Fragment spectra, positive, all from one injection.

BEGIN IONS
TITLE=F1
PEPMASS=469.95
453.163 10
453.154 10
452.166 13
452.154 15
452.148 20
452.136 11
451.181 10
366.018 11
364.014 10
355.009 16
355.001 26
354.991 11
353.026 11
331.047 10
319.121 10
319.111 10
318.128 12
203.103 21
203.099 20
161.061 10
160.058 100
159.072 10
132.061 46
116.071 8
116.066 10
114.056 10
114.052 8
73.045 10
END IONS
Low-mass fragments fit 116.071 C5H10NO2+. Elutes at 3.5 min.

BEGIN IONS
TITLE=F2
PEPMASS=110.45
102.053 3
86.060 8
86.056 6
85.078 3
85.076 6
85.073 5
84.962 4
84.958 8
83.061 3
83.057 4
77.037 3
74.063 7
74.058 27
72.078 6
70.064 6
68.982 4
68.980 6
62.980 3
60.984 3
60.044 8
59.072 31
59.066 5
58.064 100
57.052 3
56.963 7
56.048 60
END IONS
Unassigned. Elutes at 3.5 min.

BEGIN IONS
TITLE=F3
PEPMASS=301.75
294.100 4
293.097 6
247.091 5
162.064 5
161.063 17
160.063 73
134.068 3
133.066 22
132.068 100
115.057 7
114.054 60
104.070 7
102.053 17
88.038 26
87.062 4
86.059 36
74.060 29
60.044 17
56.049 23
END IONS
Low-mass fragments fit 74.060 C3H8NO+, 56.049 C3H6N+. Elutes at 3.5 min.

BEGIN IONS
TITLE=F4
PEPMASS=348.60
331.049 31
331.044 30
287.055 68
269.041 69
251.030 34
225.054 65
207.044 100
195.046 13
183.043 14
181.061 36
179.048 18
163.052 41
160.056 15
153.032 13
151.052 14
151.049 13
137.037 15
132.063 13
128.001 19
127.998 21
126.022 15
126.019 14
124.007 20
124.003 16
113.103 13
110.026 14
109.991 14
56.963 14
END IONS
Low-mass fragments fit 126.019 C5H4NO3+. Elutes at 3.5 min.

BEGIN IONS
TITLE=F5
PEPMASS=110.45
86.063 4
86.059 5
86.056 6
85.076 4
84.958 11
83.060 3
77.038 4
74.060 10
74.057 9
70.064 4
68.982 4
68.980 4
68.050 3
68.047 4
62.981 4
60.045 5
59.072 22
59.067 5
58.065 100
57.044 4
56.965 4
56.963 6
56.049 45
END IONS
Not annotated. Elutes at 3.5 min.

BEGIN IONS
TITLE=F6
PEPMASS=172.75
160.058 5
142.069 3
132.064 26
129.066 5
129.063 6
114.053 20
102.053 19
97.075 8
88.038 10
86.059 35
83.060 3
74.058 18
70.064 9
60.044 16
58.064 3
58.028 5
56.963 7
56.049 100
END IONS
No annotation. Elutes at 3.5 min.

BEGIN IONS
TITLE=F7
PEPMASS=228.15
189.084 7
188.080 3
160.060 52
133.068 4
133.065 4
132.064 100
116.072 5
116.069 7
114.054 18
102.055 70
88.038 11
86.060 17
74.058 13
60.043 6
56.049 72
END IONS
Low-mass fragments fit 56.049 C3H6N+. Elutes at 3.5 min.

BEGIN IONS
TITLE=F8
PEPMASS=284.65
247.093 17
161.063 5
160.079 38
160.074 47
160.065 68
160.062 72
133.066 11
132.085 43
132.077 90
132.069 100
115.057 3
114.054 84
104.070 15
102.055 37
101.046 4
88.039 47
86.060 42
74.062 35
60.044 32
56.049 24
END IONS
Low-mass fragments fit 56.049 C3H6N+. Elutes at 3.5 min.

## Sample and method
Source given for the study: Water
Material: drinking water passive sampler extract
Method: in-house method, reversed-phase LC-HRMS
